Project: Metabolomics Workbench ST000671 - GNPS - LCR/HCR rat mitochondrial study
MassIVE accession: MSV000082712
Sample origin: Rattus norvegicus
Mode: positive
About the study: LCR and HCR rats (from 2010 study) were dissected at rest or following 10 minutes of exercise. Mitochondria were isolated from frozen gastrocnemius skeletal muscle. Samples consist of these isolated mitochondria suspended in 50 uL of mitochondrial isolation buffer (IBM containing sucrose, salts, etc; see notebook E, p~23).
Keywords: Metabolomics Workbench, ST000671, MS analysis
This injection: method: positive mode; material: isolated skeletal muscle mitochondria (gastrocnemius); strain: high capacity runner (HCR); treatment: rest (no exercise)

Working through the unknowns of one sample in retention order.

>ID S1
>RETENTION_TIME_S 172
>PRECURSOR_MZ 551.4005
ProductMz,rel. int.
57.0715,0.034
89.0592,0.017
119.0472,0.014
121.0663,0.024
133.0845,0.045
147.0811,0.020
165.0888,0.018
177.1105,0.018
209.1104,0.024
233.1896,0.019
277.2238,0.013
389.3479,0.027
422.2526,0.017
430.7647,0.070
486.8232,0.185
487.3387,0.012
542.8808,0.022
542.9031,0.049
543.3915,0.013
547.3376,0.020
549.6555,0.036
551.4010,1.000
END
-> Precursor loses C6H10O5 to 389.3479. Fragments with one fitting formula: 89.0592 C4H9O2+.

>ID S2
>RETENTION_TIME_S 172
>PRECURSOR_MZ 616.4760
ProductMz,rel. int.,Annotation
89.0602,0.012,
121.0645,0.010,
133.0859,0.030,
147.0790,0.008,
149.0957,0.008,
165.0899,0.021,
177.1120,0.024,
209.1181,0.014,C12H17O3+
221.1384,0.010,
249.1834,0.008,
263.2007,0.017,C17H27O2+
307.2234,0.007,
315.1805,0.011,C16H27O6+
361.3098,0.026,
403.2317,0.077,C20H35O8+
459.2922,0.029,
487.3270,0.064,C26H47O8+
501.3426,0.101,C27H49O8+
515.3555,0.054,
543.3883,0.026,C30H55O8+ loss of C4H11N
599.4506,0.254,C34H63O8+ loss of NH3
616.4784,1.000,C34H66NO8+ (precursor)
END
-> Ion C34H66NO8+, likely [M+NH4]+ of C34H62O8; structure open. Class: Benzene and substituted derivatives. Confidence 0.82.

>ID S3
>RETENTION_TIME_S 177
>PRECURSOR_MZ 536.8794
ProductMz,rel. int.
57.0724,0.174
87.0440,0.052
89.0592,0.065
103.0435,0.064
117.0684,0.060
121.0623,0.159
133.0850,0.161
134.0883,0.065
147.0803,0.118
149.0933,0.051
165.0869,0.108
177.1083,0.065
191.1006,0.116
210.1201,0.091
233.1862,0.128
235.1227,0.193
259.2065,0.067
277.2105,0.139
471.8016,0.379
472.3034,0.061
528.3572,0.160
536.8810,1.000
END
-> Fragments with one fitting formula: 89.0592 C4H9O2+, 87.0440 C4H7O2+. Possible markers: 89.0592 (polyethylene glycol unit).

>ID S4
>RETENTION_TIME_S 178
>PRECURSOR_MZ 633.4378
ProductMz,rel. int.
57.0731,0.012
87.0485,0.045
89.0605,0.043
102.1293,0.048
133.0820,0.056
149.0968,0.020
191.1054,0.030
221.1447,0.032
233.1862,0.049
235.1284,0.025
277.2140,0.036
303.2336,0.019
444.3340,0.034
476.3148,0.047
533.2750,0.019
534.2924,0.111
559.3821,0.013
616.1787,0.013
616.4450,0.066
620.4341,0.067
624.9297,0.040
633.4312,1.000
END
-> Fragments with one fitting formula: 149.0968 C10H13O+, 89.0605 C4H9O2+. Possible markers: 89.0605 (polyethylene glycol unit).

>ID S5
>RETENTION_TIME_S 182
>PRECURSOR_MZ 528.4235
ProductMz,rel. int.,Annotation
57.0734,0.013,
89.0593,0.019,
121.0648,0.023,C8H9O+
133.0851,0.040,
149.0946,0.010,
165.0910,0.031,C10H13O2+
209.1179,0.027,C12H17O3+
227.1227,0.009,
249.2001,0.016,
263.2029,0.018,
265.1774,0.018,
271.1494,0.013,
315.1779,0.261,
371.2483,0.066,
399.2738,0.133,C22H39O6+
413.2897,0.158,C23H41O6+
427.2981,0.052,
455.3167,0.015,
455.3378,0.046,C26H47O6+ loss of C4H11N
511.3988,0.247,C30H55O6+ loss of NH3
526.7288,0.009,
528.4249,1.000,C30H58NO6+ (precursor)
END
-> Ion C30H58NO6+, likely [M+NH4]+ of C30H54O6; structure open. This scan alone may not settle the call. Confidence 0.86.

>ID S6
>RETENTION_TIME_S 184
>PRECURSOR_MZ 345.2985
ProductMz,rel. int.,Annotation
57.0722,0.041,
95.0889,0.055,
97.1014,0.024,
98.9881,0.083,
123.1216,0.036,
181.0168,0.011,
235.2498,0.037,
250.9918,0.039,
252.0640,0.039,
253.2475,0.323,
271.2629,0.027,
283.2693,0.109,
327.2905,1.000,C20H39O3+ loss of H2O
328.0103,0.132,
328.0665,0.083,
328.0829,0.174,
345.3003,0.382,C20H41O4+ (precursor)
END
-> Tentatively the lipid MG 17:0 (C20H40O4, [M+H]+). This scan alone may not settle the call. Confidence 0.50.

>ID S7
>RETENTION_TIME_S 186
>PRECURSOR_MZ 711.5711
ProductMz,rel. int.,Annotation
367.2808,1.000,C20H40NaO4+
651.5366,0.029,
651.5697,0.011,
694.4742,0.011,
711.5743,0.112,C40H80NaO8+ (precursor)
END
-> Likely the lipid MG 17:0 (C20H40O4, [2M+Na]+). This ion alone may not settle the call. Confidence 0.76.

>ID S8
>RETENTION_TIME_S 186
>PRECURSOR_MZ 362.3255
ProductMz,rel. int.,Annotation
57.0727,0.025,
69.0712,0.011,
71.0876,0.029,
81.0710,0.018,
85.1041,0.017,
95.0869,0.035,
97.1032,0.013,
109.1009,0.017,
123.1169,0.019,
137.1315,0.014,
235.2449,0.024,
253.2523,0.220,C17H33O+
271.2618,0.043,
283.2626,0.067,C18H35O2+ loss of C2H9NO2
327.2889,1.000,C20H39O3+ loss of H2O + NH3
344.2054,0.021,
345.3008,0.519,C20H41O4+ loss of NH3
362.3251,0.085,C20H44NO4+ (precursor)
END
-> Likely the lipid MG 17:0 (C20H40O4, [M+NH4]+). Confidence 0.83.

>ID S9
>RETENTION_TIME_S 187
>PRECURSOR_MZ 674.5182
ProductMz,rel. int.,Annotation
89.0599,0.007,
121.0654,0.007,C8H9O+
133.0843,0.023,
163.1121,0.007,C11H15O+
165.0932,0.010,
177.1117,0.019,
209.1151,0.010,
221.1368,0.008,
263.2001,0.022,C17H27O2+
307.2257,0.009,C19H31O3+
375.3205,0.029,
447.2614,0.033,C22H39O9+
457.3109,0.008,
501.3463,0.009,
503.3502,0.011,
545.3685,0.123,C29H53O9+
559.3780,0.036,
559.4021,0.017,
601.4366,0.010,
657.4940,0.154,C37H69O9+ loss of NH3
672.3661,0.010,
674.5176,1.000,C37H72NO9+ (precursor)
END
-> Ion C37H72NO9+, likely [M+NH4]+ of C37H68O9; structure open. Confidence 0.80.

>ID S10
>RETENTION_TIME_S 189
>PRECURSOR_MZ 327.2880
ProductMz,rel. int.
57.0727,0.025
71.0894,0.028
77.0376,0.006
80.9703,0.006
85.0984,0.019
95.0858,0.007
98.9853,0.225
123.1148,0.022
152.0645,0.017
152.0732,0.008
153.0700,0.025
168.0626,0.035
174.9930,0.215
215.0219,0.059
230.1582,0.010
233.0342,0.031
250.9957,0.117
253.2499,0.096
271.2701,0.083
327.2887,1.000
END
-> Tentative composition C20H39O3+. This ion alone may not settle the call.

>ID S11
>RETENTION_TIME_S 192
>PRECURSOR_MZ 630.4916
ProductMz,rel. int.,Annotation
89.0607,0.013,
121.0644,0.008,C8H9O+
133.0860,0.030,
147.0787,0.009,
165.0929,0.017,
177.1104,0.012,
209.1163,0.010,
263.1997,0.030,C17H27O2+
307.2270,0.010,C19H31O3+
315.1781,0.009,
359.2115,0.009,
375.3228,0.015,
403.2326,0.063,C20H35O8+
413.2872,0.010,
459.2963,0.019,C24H43O8+
501.3455,0.171,C27H49O8+
515.3601,0.082,C28H51O8+
531.2786,0.024,
557.4056,0.021,C31H57O8+ loss of C4H11N
613.4699,0.176,C35H65O8+ loss of NH3
628.5078,0.018,
630.4929,1.000,C35H68NO8+ (precursor)
END
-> Ion C35H68NO8+, likely [M+NH4]+ of C35H64O8; structure open. Confidence 0.81.

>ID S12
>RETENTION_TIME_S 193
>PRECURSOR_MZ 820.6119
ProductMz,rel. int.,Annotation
89.0611,0.014,
133.0865,0.047,
175.0970,0.011,
177.1131,0.041,
209.1177,0.010,
221.1389,0.017,
259.2067,0.023,C18H27O+
261.2223,0.011,
265.1654,0.013,C12H25O6+
277.2174,0.041,C18H29O2+
309.1918,0.013,C14H29O7+
321.2438,0.018,C20H33O3+
353.2191,0.012,
389.3427,0.069,C26H45O2+
433.3687,0.011,
579.3384,0.036,C28H51O12+
603.4102,0.012,
647.4365,0.017,C34H63O11+
691.4640,0.268,C36H67O12+
803.5894,0.304,C44H83O12+ loss of NH3
817.9979,0.020,
820.6148,1.000,C44H86NO12+ (precursor)
END
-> Ion C44H86NO12+, likely [M+NH4]+ of C44H82O12; structure open. Confidence 0.80.
Candidates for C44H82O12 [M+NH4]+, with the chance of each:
- CC(C)(C)CC(C)(C)c1ccc(OCCOCCOCCOCCOCCOCCOCCOCCOCCOCCOCCO)c(C(C)(C)CC(C)(C)C)c1 (in silico): 0.15
- not listed: 0.85

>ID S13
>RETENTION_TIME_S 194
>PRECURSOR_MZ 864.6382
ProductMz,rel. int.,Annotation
89.0610,0.006,
133.0859,0.021,
177.1127,0.018,
221.1374,0.008,
259.2059,0.009,C18H27O+
261.2209,0.005,
277.2160,0.016,C18H29O2+
309.1916,0.006,C14H29O7+
321.2424,0.006,C20H33O3+
389.3422,0.034,C26H45O2+
433.3644,0.005,
623.3629,0.011,C30H55O13+
691.4651,0.006,C36H67O12+
735.4897,0.103,C38H71O13+
847.6147,0.142,C46H87O13+ loss of NH3
861.8805,0.007,
864.6391,1.000,C46H90NO13+ (precursor)
END
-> Ion C46H90NO13+, likely [M+NH4]+ of C46H86O13; structure open. Confidence 0.81.
Candidates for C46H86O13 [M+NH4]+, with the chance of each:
- CC(C)(C)CC(C)(C)c1ccc(OCCOCCOCCOCCOCCOCCOCCOCCOCCOCCOCCOCCO)c(C(C)(C)CC(C)(C)C)c1 (in silico): 0.19
- not listed: 0.81

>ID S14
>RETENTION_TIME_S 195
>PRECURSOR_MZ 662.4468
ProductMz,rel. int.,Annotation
57.0721,0.020,
121.0644,0.031,C8H9O+
131.0706,0.010,C6H11O3+
133.0853,0.022,C6H13O3+
147.0799,0.023,C10H11O+
165.0902,0.031,
175.0957,0.015,
177.1115,0.017,C8H17O4+
191.1024,0.011,
209.1164,0.013,C12H17O3+
233.1892,0.076,C16H25O+
235.1272,0.011,
259.2061,0.012,C18H27O+
277.2163,0.100,C18H29O2+
321.2441,0.020,C20H33O3+
541.8087,0.013,
555.3511,0.010,
597.8697,0.021,
599.3777,0.012,C32H55O10+ loss of C2H9NO
643.4037,0.010,
660.3292,0.017,
662.4462,1.000,C34H64NO11+ (precursor)
END
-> Ion C34H64NO11+, likely [M+NH4]+ of C34H60O11; structure open. Confidence 0.88.
Candidates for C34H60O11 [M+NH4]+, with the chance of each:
- CCCCCCCCc1ccc(OCCOCCOCCOCCOCCOCCOCCOCCOCCC(=O)OC)cc1: 0.41
- CCCCCCCCc1ccc(OCCOCCOCCOCCOCCOCCOCCOCCOCCOC(C)=O)cc1: 0.08
- CCCCCCCCc1ccc(OCCOCCOCCOCCOCCOCCOCCOCCOCCOCC=O)cc1: 0.04
- COC(=O)CCOCCOCCOCCOCCOCCOCCOCCOCCOc1ccc(C(C)(C)CC(C)(C)C)cc1 (in silico): 0.03
- not listed: 0.44

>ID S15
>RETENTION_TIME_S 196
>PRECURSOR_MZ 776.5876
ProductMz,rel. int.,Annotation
89.0609,0.021,
133.0864,0.067,
165.0910,0.017,
177.1126,0.059,
209.1172,0.016,
221.1384,0.023,
233.1900,0.015,
259.2059,0.029,C18H27O+
261.2212,0.014,
265.1643,0.019,C12H25O6+
277.2162,0.068,C18H29O2+
309.1912,0.018,C14H29O7+
321.2423,0.028,C20H33O3+
389.3419,0.088,C26H45O2+
433.3661,0.014,
535.3116,0.081,C26H47O11+
559.3854,0.017,
603.4098,0.025,C32H59O10+
647.4362,0.440,C34H63O11+
759.5613,0.390,C42H79O11+ loss of NH3
774.1122,0.026,
776.5869,1.000,C42H82NO11+ (precursor)
END
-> Tentative composition C42H82NO11+. Confidence 0.67.
Candidates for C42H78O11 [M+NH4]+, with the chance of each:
- CC(C)(C)CC(C)(C)c1ccc(OCCOCCOCCOCCOCCOCCOCCOCCOCCOCCO)c(C(C)(C)CC(C)(C)C)c1 (in silico): 0.17
- not listed: 0.83

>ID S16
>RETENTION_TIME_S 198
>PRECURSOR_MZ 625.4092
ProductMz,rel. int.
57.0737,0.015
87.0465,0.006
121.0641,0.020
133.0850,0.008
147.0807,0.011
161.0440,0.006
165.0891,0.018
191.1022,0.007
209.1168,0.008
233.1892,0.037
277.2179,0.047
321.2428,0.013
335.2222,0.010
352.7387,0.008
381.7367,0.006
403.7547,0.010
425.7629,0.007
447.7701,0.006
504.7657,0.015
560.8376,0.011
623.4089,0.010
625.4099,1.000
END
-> Unassigned.

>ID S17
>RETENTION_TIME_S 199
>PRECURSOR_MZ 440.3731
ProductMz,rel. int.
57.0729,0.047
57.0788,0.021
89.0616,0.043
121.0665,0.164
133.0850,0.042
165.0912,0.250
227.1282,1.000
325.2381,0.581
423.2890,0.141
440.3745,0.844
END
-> Tentative formulas, best first: C26H50NO4+ 0.53. The first would be C26H49NO4 as [M+H]+. If C26H50NO4+: fragment formulas: 325.2381 C19H33O4+, 227.1282 C12H19O4+, 165.0912 C10H13O2+.

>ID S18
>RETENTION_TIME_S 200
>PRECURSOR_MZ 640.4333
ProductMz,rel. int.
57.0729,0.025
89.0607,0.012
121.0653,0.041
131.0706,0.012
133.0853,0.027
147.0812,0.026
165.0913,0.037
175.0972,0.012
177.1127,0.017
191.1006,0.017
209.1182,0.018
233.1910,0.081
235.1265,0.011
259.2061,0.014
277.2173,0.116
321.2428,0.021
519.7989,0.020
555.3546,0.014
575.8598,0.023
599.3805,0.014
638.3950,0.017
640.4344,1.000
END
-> Tentative formulas, best first: C35H63NO7P+ 0.54. The first would be C35H62NO7P as [M+H]+. If C35H63NO7P+: main product ions: 321.2428 C20H33O3+, 277.2173 C18H29O2+, 259.2061 C18H27O+, 233.1910 C16H25O+, 209.1182 C12H17O3+, 175.0972 C8H15O4+, 165.0913 C10H13O2+, 147.0812 C10H11O+, 131.0706 C6H11O3+, 121.0653 C8H9O+.

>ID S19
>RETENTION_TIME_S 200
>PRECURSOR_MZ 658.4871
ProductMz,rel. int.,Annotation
121.0642,0.009,C8H9O+
133.0864,0.008,
149.0978,0.008,
165.0901,0.014,
191.0926,0.015,C8H15O5+
209.1176,0.014,C12H17O3+
233.1893,0.008,C16H25O+
235.1175,0.007,C10H19O6+
271.1536,0.010,C14H23O5+
277.2167,0.021,C18H29O2+
321.2434,0.018,C20H33O3+
359.2076,0.023,C18H31O7+
389.3380,0.009,
417.2131,0.103,C20H33O9+
427.3141,0.009,
471.3299,0.017,C26H47O7+
511.3297,0.040,
529.3387,0.143,C28H49O9+
623.4572,0.028,
641.4574,0.033,
656.3652,0.007,
658.4885,1.000,C36H68NO9+ (precursor)
END
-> Ion C36H68NO9+, likely [M+NH4]+ of C36H64O9; structure open. Confidence 0.73.

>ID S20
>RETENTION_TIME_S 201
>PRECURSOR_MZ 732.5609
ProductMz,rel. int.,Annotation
89.0615,0.025,
121.0654,0.015,
133.0865,0.087,
165.0912,0.027,C10H13O2+
177.1127,0.070,
209.1172,0.023,
221.1388,0.027,
233.1908,0.020,
259.2063,0.026,C18H27O+
265.1656,0.019,
277.2166,0.095,C18H29O2+
321.2429,0.043,C20H33O3+
389.3427,0.082,C26H45O2+
403.2325,0.016,
447.2584,0.017,
491.2857,0.143,C24H43O10+
515.3587,0.021,
559.3851,0.026,C30H55O9+
603.4099,0.592,C32H59O10+
715.5350,0.454,C40H75O10+ loss of NH3
730.2217,0.026,
732.5606,1.000,C40H78NO10+ (precursor)
END
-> Tentatively CC(C)(C)CC(C)(C)c1ccc(OCCOCCOCCOCCOCCOCCOCCOCCOCCO)c(C(C)(C)CC(C)(C)C)c1 (C40H74O10, [M+NH4]+). Class: Benzene and substituted derivatives. Confidence 0.68.
Candidates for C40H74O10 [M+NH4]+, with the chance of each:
- CC(C)(C)CC(C)(C)c1ccc(OCCOCCOCCOCCOCCOCCOCCOCCOCCO)c(C(C)(C)CC(C)(C)C)c1: 0.68
- not listed: 0.32

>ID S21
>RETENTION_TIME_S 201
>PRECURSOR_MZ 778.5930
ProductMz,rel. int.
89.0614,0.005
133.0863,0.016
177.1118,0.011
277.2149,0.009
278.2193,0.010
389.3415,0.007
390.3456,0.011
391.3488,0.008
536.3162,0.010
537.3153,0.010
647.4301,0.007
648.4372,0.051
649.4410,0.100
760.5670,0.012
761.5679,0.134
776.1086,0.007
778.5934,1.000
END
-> Precursor loses NH3 to 761.5679. Fragments with one fitting formula: 133.0863 C6H13O3+.

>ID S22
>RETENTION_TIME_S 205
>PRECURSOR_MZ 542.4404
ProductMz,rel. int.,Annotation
57.0713,0.012,
121.0659,0.037,C8H9O+
133.0856,0.053,
135.0750,0.023,
147.0811,0.010,
163.1099,0.010,
165.0953,0.044,
177.1100,0.011,
177.1244,0.008,
209.1164,0.039,C12H17O3+
219.1813,0.009,
263.1984,0.027,
271.1493,0.024,
277.2100,0.022,
315.1790,0.282,C16H27O6+
371.2366,0.008,
413.2875,0.304,
427.3031,0.168,
427.3391,0.013,
469.3592,0.036,
525.4159,0.282,C31H57O6+ loss of NH3
542.4395,1.000,C31H60NO6+ (precursor)
END
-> Tentative composition C31H60NO6+. This scan alone may not settle the call. Confidence 0.76.
